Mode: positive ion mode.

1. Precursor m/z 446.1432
strong (>30%): 228.1234 [C11H18NO4+] 446.1427 [C20H25NNaO9+ precursor]
medium (5-30%): 186.1127 [C9H16NO3+] 187.1081 198.0765 [C9H12NO4+] 200.1283 [C10H18NO3+] 201.1237 212.0921 [C10H14NO4+] 214.1076 [C10H16NO4+] 219.1343 233.1136 262.1054 [C12H17NNaO4+] 299.0742 [C11H16NaO8+] 402.1530 [C19H25NNaO7+]
ID: C20H25NNaO9+; most likely C20H25NO9 as [M+Na]+. No structure assigned. This scan alone may not settle the call. Estimated probability 0.73. tR 3.1 min.

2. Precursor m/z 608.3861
strong (>30%): 133.0861 [C6H13O3+] 213.1236
medium (5-30%): 110.0715 116.0708 120.0810 129.1024 130.0866 131.0704 [C6H11O3+] 156.0770 166.0865 [C9H12NO2+] 177.1124 [C8H17O4+] 197.1288 215.1390 296.1974
ID: Tentatively HO-PEG13-OH, OCCOCCOCCOCCOCCOCCOCCOCCOCCOCCOCCOCCOCCO (C26H54O14, [M+NH4]+). Estimated probability 0.54. tR 3.0 min.
Candidates for C26H54O14 [M+NH4]+, with the chance of each: HO-PEG13-OH, OCCOCCOCCOCCOCCOCCOCCOCCOCCOCCOCCOCCOCCO, p=54%; other, p=46%

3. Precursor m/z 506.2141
strong (>30%): 359.1607 [C19H23N2O5+]
medium (5-30%): 120.0809 166.0866 [C9H12NO2+] 180.0659 [C9H10NO3+] 184.0970 [C9H14NO3+] 212.0920 [C10H14NO4+] 244.0821 [C10H14NO6+] 245.1136 [C10H17N2O5+] 262.1077 [C14H16NO4+] 263.1394 [C14H19N2O3+] 360.1641
weak (<5%): 116.0707 [C5H10NO2+] 227.1030 [C10H15N2O4+] 234.1128
ID: C24H32N3O9+; most likely C24H31N3O9 as [M+H]+. No structure assigned. Estimated probability 0.88. tR 3.3 min.

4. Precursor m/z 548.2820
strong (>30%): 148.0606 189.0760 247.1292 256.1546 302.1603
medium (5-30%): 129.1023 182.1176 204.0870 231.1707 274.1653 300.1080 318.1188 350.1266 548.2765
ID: Candidate ion formulas, none certain: C24H42N3O11+, score 0.68. The first would be C24H41N3O11 as [M+H]+. Assuming C24H42N3O11+: peaks explained: 318.1188 C13H20NO8+, 302.1603 C14H24NO6+, 300.1080 C13H18NO7+, 274.1653 C13H24NO5+, 256.1546 C13H22NO4+, 247.1292 C10H19N2O5+, 231.1707 C11H23N2O3+, 204.0870 C8H14NO5+, 189.0760 C8H13O5+, 182.1176 C10H16NO2+, 148.0606 C5H10NO4+. tR 2.9 min.

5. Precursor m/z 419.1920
strong (>30%): 120.0809 166.0865 [C9H12NO2+] 197.0923 [C9H13N2O3+]
medium (5-30%): 110.0714 [C5H8N3+] 116.0707 [C5H10NO2+] 127.0868 [C6H11N2O+] 174.0552 [C10H8NO2+] 177.1028 [C10H13N2O+] 192.0656 [C10H10NO3+] 209.0925 [C10H13N2O3+] 223.1081 [C11H15N2O3+] 254.1136 [C11H16N3O4+] 260.0922 [C14H14NO4+] 263.1391 [C14H19N2O3+]
ID: Ion formula probably C20H27N4O6+. Estimated probability 0.68. tR 3.0 min.

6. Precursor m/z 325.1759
strong (>30%): 212.0919 [C10H14NO4+] 297.1084 325.1763 [C16H25N2O5+ precursor]
medium (5-30%): 120.0810 138.0915 [C8H12NO+] 166.0865 [C9H12NO2+] 184.0971 [C9H14NO3+] 194.0814 [C10H12NO3+] 216.1022 [C13H14NO2+] 226.1076 [C11H16NO4+] 251.1032 [C12H15N2O4+] 262.1076 [C14H16NO4+] 279.0800 279.0979
ID: Ion formula probably C16H25N2O5+. Estimated probability 0.76. tR 3.3 min.

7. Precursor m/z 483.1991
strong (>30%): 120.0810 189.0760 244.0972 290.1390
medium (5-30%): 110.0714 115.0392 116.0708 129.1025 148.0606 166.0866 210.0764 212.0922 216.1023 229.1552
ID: By mass alone: 166.0866 C9H12NO2+, 148.0606 C5H10NO4+, 116.0708 C5H10NO2+, 115.0392 C5H7O3+, 110.0714 C5H8N3+. Candidate ion formulas, none certain: C23H27N6O6+, score 0.39; C22H31N2O10+, score 0.21. tR 3.0 min.

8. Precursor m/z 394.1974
strong (>30%): 120.0809 235.1080 [C12H15N2O3+]
medium (5-30%): 166.0865 [C9H12NO2+] 201.1235 [C9H17N2O3+] 218.0814 [C12H12NO3+] 236.1120 263.1028 [C13H15N2O4+]
weak (<5%): 121.0842 130.0652 132.1021 [C6H14NO2+] 167.0897 183.1130 189.1023 245.0923
ID: C19H28N3O6+; most likely C19H27N3O6 as [M+H]+. No structure assigned. Estimated probability 1.00. tR 3.2 min.
Candidates for C19H27N3O6 [M+H]+, with the chance of each: Asp-Phe-Leu, CC(C)CC(NC(=O)C(Cc1ccccc1)NC(=O)C(N)CC(=O)O)C(=O)O, p=11%; Asp-Phe-Ile, CCC(C)C(NC(=O)C(Cc1ccccc1)NC(=O)C(N)CC(=O)O)C(=O)O, p=8%; other, p=81%

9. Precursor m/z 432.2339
strong (>30%): 184.0607 [C8H10NO4+] 202.0712 [C8H12NO5+] 214.1076 [C10H16NO4+] 231.1707 [C11H23N2O3+] 283.1292 [C13H19N2O5+]
medium (5-30%): 120.0810 132.0657 [C5H10NO3+] 132.1021 [C6H14NO2+] 168.1021 [C9H14NO2+] 183.0767 [C8H11N2O3+] 188.0708 [C11H10NO2+] 228.1234 [C11H18NO4+] 255.1343 [C12H19N2O4+] 297.1453 [C14H21N2O5+]
ID: C19H34N3O8+; most likely C19H33N3O8 as [M+H]+. No structure assigned. Estimated probability 0.85. tR 3.1 min.

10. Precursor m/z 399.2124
strong (>30%): 120.0809 216.1023 [C13H14NO2+] 336.1446 [C17H22NO6+]
medium (5-30%): 116.0708 [C5H10NO2+] 189.0762 [C8H13O5+] 212.0920 [C10H14NO4+] 234.1127 [C13H16NO3+] 240.1233 [C12H18NO4+] 244.0971 262.1077 325.1761 [C16H25N2O5+] 337.1483 353.1711 [C17H25N2O6+] 399.2144 [C19H31N2O7+ precursor]
ID: Ion formula probably C19H31N2O7+. Estimated probability 0.55. tR 3.2 min.

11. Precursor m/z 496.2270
strong (>30%): 382.1955 [C16H29N3NaO6+] 496.2272 [C21H35N3NaO9+ precursor]
medium (5-30%): 321.1789 [C15H26N2NaO4+] 349.1741 [C16H26N2NaO5+] 367.1845 [C16H28N2NaO6+]
weak (<5%): 116.0708 [C5H10NO2+] 120.0809 166.0866 [C9H12NO2+] 170.0427 [C5H9NNaO4+] 253.1526 [C11H22N2NaO3+] 269.1123 282.0975 [C13H16NO6+] 383.1990 397.1589 [C16H26N2NaO8+]
ID: Ion formula probably C21H35N3NaO9+. Estimated probability 0.65. tR 3.1 min.

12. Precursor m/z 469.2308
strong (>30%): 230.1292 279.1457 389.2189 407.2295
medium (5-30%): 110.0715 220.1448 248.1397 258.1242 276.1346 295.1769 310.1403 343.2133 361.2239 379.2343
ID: By mass alone: 110.0715 C5H8N3+. Candidate ion formulas, none certain: C21H33N4O8+, score 0.16. tR 3.1 min.

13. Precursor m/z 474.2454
strong (>30%): 214.1076 [C10H16NO4+] 228.1234 [C11H18NO4+] 231.1707 [C11H23N2O3+] 244.0819 [C10H14NO6+] 297.1449 [C14H21N2O5+]
medium (5-30%): 102.0551 [C4H8NO2+] 120.0809 132.1021 [C6H14NO2+] 168.1022 [C9H14NO2+] 212.0920 [C10H14NO4+] 216.0869 [C9H14NO5+] 226.0714 [C10H12NO5+] 251.1395 [C13H19N2O3+] 299.1241 [C13H19N2O6+]
ID: C21H36N3O9+; most likely C21H35N3O9 as [M+H]+. No structure assigned. Estimated probability 0.89. tR 3.3 min.

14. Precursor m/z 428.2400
strong (>30%): 311.1606 [C15H23N2O5+]
medium (5-30%): 168.1021 [C9H14NO2+] 212.0920 [C10H14NO4+] 213.0955 214.1075 [C10H16NO4+] 215.1394 [C10H19N2O3+] 312.1640
weak (<5%): 116.0707 120.0809 138.0915 166.0865 184.0971 265.1549
ID: C20H34N3O7+; most likely C20H33N3O7 as [M+H]+. No structure assigned. Estimated probability 0.86. tR 3.0 min.

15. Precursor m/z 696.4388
strong (>30%): 133.0861 [C6H13O3+]
medium (5-30%): 110.0714 116.0706 120.0811 129.1024 130.0500 130.0865 131.0703 [C6H11O3+] 156.0771 166.0866 [C9H12NO2+] 175.0967 [C8H15O4+] 177.1123 [C8H17O4+] 213.1236 229.1555
ID: Tentatively HO-PEG15-OH, OCCOCCOCCOCCOCCOCCOCCOCCOCCOCCOCCOCCOCCOCCOCCO (C30H62O16, [M+NH4]+). Estimated probability 0.53. tR 3.2 min.
Candidates for C30H62O16 [M+NH4]+, with the chance of each: HO-PEG15-OH, OCCOCCOCCOCCOCCOCCOCCOCCOCCOCCOCCOCCOCCOCCOCCO, p=53%; other, p=47%

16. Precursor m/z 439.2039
strong (>30%): 325.1760 [C16H25N2O5+] 326.2077 439.2055 [C19H32N2NaO8+ precursor]
medium (5-30%): 116.0707 [C5H10NO2+] 183.1494 [C10H19N2O+] 211.1443 [C11H19N2O2+] 212.0919 [C10H14NO4+] 213.1236 [C10H17N2O3+] 227.1140 229.1550 [C11H21N2O3+] 326.1215 [C13H21NNaO7+]
weak (<5%): 120.0809 327.2108 342.1523 [C14H25NNaO7+]
ID: C19H32N2NaO8+; most likely C19H32N2O8 as [M+Na]+. No structure assigned. This ion alone may not settle the call. Estimated probability 0.85. tR 3.2 min.

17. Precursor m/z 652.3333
strong (>30%): 116.0708 [C5H10NO2+] 133.0862 227.1758 [C12H23N2O2+] 255.1707 [C13H23N2O3+] 263.1757 [C15H23N2O2+] 291.1704 [C16H23N2O3+] 311.1970 [C16H27N2O4+]
medium (5-30%): 110.0715 [C5H8N3+] 120.0810 128.1072 [C7H14NO+] 129.1023 177.1124 185.1650 [C10H21N2O+] 213.1599 [C11H21N2O2+]
ID: C34H46N5O8+; most likely C34H45N5O8 as [M+H]+. No structure assigned. This scan alone may not settle the call. Estimated probability 0.77. tR 3.1 min.
Candidates for C34H45N5O8 [M+H]+, with the chance of each: CC(C)CC(N)C(=O)N1CCCC1C(=O)NC(Cc1ccc(O)cc1)C(=O)N1CCCC1C(=O)NC(Cc1ccc(O)cc1)C(=O)O, p=17%; CCC(C)C(N)C(=O)N1CCCC1C(=O)NC(Cc1ccc(O)cc1)C(=O)N1CCCC1C(=O)NC(Cc1ccc(O)cc1)C(=O)O (in silico), p=3%; other, p=80%

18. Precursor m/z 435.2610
strong (>30%): 167.1545 [C10H19N2+] 195.1494 [C11H19N2O+] 223.1445 [C12H19N2O2+] 225.1237 [C11H17N2O3+]
medium (5-30%): 102.0550 [C4H8NO2+] 120.0810 128.0708 [C6H10NO2+] 148.0606 [C5H10NO4+] 198.0916 [C13H12NO+] 214.0863 [C13H12NO2+] 226.1273 260.0921 [C14H14NO4+] 261.1350 [C13H17N4O2+]
weak (<5%): 232.0973 [C13H14NO3+]
ID: C22H35N4O5+; most likely C22H34N4O5 as [M+H]+. No structure assigned. Estimated probability 0.79. tR 3.0 min.

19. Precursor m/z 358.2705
strong (>30%): 199.1807 [C11H23N2O+]
medium (5-30%): 132.1021 [C6H14NO2+] 199.0869 200.0556 200.1843 209.0559 227.0665 227.1758 [C12H23N2O2+] 245.1865 [C12H25N2O3+] 251.1391 269.1498 295.1292 312.1713 313.1398
ID: C18H36N3O4+; most likely C18H35N3O4 as [M+H]+. No structure assigned. This scan alone may not settle the call. Estimated probability 0.72. tR 3.0 min.
Candidates for C18H35N3O4 [M+H]+, with the chance of each: Leu-leu-leu, CC(C)CC(N)C(=O)NC(CC(C)C)C(=O)NC(CC(C)C)C(=O)O, p=15%; Ile-Ile-Ile, CCC(C)C(N)C(=O)NC(C(=O)NC(C(=O)O)C(C)CC)C(C)CC, p=7%; Leu-Ile-Ile, CCC(C)C(NC(=O)C(NC(=O)C(N)CC(C)C)C(C)CC)C(=O)O, p=3%; Leu-Leu-Ile, CCC(C)C(NC(=O)C(CC(C)C)NC(=O)C(N)CC(C)C)C(=O)O, p=3%; Ile-Ile-Leu, CCC(C)C(N)C(=O)NC(C(=O)NC(CC(C)C)C(=O)O)C(C)CC, p=3%; other, p=69%

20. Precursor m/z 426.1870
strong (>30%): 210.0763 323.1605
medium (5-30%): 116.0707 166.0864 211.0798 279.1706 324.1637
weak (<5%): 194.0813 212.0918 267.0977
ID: Candidate ion formulas, none certain: C19H28N3O8+, score 0.73. The first would be C19H27N3O8 as [M+H]+. Assuming C19H28N3O8+: main product ions: 323.1605 C16H23N2O5+, 279.1706 C15H23N2O3+, 212.0918 C10H14NO4+, 210.0763 C10H12NO4+, 166.0864 C9H12NO2+, 116.0707 C5H10NO2+. tR 3.3 min.

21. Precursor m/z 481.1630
strong (>30%): 120.0810 321.1275 [C16H21N2O3S+] 323.1396 [C19H19N2O3+] 367.1324 [C17H23N2O5S+] 417.1471 [C21H25N2O5S+]
medium (5-30%): 116.0707 [C5H10NO2+] 129.1024 166.0865 [C9H12NO2+] 221.0924 [C11H13N2O3+] 262.1077 [C14H16NO4+] 298.1287 [C14H20NO6+] 333.1455 [C17H21N2O5+] 350.2060 435.1594 [C21H27N2O6S+]
ID: C22H29N2O8S+; most likely C22H28N2O8S as [M+H]+. No structure assigned. This scan alone may not settle the call. Estimated probability 0.81. tR 3.3 min.

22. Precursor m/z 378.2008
strong (>30%): 265.1163 [C11H18N2NaO4+] 378.2004 [C17H29N3NaO5+ precursor]
medium (5-30%): 120.0809 154.0840 [C6H13NNaO2+] 166.0865 [C9H12NO2+] 219.1108 [C10H16N2NaO2+] 247.1056 [C11H16N2NaO3+] 273.1237 [C15H17N2O3+] 315.1343 319.1297
weak (<5%): 111.0442 [C6H7O2+] 116.0708 [C5H10NO2+] 128.1071 [C7H14NO+] 228.1022 [C14H14NO2+]
ID: C17H29N3NaO5+; most likely C17H29N3O5 as [M+Na]+. No structure assigned. Estimated probability 0.80. tR 3.3 min.

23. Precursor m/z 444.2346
strong (>30%): 156.1022 [C8H14NO2+] 241.1549 [C12H21N2O3+] 267.1342 [C13H19N2O4+] 285.1448 [C13H21N2O5+] 313.1397 [C14H21N2O6+]
medium (5-30%): 102.0550 [C4H8NO2+] 116.0707 [C5H10NO2+] 120.0809 129.1024 132.1021 [C6H14NO2+] 212.0920 [C10H14NO4+] 269.1499 [C13H21N2O4+] 299.1604 [C14H23N2O5+] 325.1761 [C16H25N2O5+]
ID: C20H34N3O8+; most likely C20H33N3O8 as [M+H]+. No structure assigned. Class: Carboxylic acids and derivatives. Estimated probability 0.88. tR 3.2 min.

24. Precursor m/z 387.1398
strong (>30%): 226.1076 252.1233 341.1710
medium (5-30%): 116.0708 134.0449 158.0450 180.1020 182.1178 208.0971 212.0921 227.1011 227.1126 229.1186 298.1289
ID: By mass alone: 158.0450 C6H8NO4+, 116.0708 C5H10NO2+. tR 3.3 min.

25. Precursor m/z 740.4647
strong (>30%): 133.0861 [C6H13O3+]
medium (5-30%): 110.0715 116.0706 120.0809 129.1022 131.0704 [C6H11O3+] 132.1020 177.1124 [C8H17O4+] 197.1280 212.0921 [C10H14NO4+] 385.1374 [C17H23NO9+•] 408.2240 452.2155 459.1262
ID: Likely HO-PEG16-OH, OCCOCCOCCOCCOCCOCCOCCOCCOCCOCCOCCOCCOCCOCCOCCOCCO or a close isomer (C32H66O17, [M+NH4]+). Class: Organooxygen compounds. Estimated probability 0.77. tR 3.3 min.
Candidates for C32H66O17 [M+NH4]+, with the chance of each: HO-PEG16-OH, OCCOCCOCCOCCOCCOCCOCCOCCOCCOCCOCCOCCOCCOCCOCCOCCO, p=26%; other, p=74%

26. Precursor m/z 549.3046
strong (>30%): 234.1240 [C12H16N3O2+] 249.1713 [C13H21N4O+] 277.1663 [C14H21N4O2+]
medium (5-30%): 116.0707 [C5H10NO2+] 120.0809 213.1237 [C10H17N2O3+] 229.1552 [C11H21N2O3+] 235.1276 278.1699 362.2563 [C19H32N5O2+] 390.2506 [C20H32N5O3+]
weak (<5%): 110.0715 [C5H8N3+] 129.1024 250.1751
ID: Ion formula probably C26H41N6O7+. This scan alone may not settle the call. Estimated probability 0.60. tR 3.2 min.

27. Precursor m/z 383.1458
strong (>30%): 223.1444 [C12H19N2O2+] 224.0556 [C10H10NO5+] 269.1499 [C13H21N2O4+]
medium (5-30%): 112.0758 [C6H10NO+] 120.0809 158.1178 [C8H16NO2+] 180.0659 [C9H10NO3+] 191.1180 [C11H15N2O+] 225.1601 265.1548 [C14H21N2O3+] 270.0920 298.0867 314.0819 337.1393 [C16H21N2O6+]
ID: Ion formula probably C17H23N2O8+. Estimated probability 0.56. tR 3.2 min.

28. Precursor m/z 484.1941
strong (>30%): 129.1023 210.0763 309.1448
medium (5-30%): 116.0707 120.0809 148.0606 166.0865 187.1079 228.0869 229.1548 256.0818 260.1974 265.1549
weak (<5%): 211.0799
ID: By mass alone: 148.0606 C5H10NO4+, 116.0707 C5H10NO2+. tR 3.0 min.

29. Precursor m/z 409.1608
strong (>30%): 120.0809 233.1652 [C14H21N2O+]
medium (5-30%): 102.0551 [C4H8NO2+] 121.0842 130.0501 [C5H8NO3+] 148.0606 [C5H10NO4+] 166.0865 [C9H12NO2+] 216.1024 [C13H14NO2+] 234.1128 [C13H16NO3+] 234.1687
weak (<5%): 216.0871 [C9H14NO5+] 261.1450 [C11H21N2O5+] 261.1602 [C15H21N2O2+] 262.1078 [C14H16NO4+]
ID: [M+H]+ of C19H24N2O8; a weak lead is O=C(O)CCCC(=O)NC(CCC(=O)O)C(=O)NC(Cc1ccccc1)C(=O)O or something close to it. Class: Carboxylic acids and derivatives. Estimated probability 0.52. tR 3.1 min.
Candidates for C19H24N2O8 [M+H]+, with the chance of each: O=C(O)CCCC(=O)NC(CCC(=O)O)C(=O)NC(Cc1ccccc1)C(=O)O, p=33%; other, p=67%

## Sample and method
Species: Streptomyces sp. BK674
Mass spectrometer: Q Exactive
Study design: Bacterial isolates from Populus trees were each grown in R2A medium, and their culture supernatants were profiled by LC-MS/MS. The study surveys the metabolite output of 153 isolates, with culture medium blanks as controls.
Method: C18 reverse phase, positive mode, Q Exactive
Medium: R2A
Strain: Streptomyces sp. BK674
Extract: methanol-water (1:1)
Material: culture supernatant
Project: Populus trees 153 microbial isolates
Accession: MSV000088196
